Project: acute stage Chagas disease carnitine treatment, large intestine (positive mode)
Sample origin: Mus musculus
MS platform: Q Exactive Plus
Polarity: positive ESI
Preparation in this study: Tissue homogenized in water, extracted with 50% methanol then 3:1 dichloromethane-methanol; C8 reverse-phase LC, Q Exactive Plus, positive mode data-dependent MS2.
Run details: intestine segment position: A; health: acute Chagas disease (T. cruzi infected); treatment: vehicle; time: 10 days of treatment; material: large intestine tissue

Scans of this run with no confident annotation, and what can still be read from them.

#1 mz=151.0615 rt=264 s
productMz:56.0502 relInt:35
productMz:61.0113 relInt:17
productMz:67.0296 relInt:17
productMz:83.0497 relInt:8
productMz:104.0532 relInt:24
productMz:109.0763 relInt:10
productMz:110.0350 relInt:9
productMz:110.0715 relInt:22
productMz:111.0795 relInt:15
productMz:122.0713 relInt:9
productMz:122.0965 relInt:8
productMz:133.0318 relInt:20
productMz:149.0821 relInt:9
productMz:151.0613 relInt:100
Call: Best ion formula, uncertain: C6H7N4O+.

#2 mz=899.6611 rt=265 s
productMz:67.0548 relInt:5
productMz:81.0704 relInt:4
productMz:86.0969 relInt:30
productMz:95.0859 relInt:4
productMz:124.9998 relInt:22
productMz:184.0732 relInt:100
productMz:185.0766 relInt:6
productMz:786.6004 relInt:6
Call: Fragments with one fitting formula: 86.0969 C5H12N+, 67.0548 C5H7+.

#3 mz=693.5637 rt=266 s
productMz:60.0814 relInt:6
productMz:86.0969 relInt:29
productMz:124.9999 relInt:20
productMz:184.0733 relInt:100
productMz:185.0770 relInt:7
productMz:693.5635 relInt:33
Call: Fragments with one fitting formula: 86.0969 C5H12N+, 60.0814 C3H10N+.
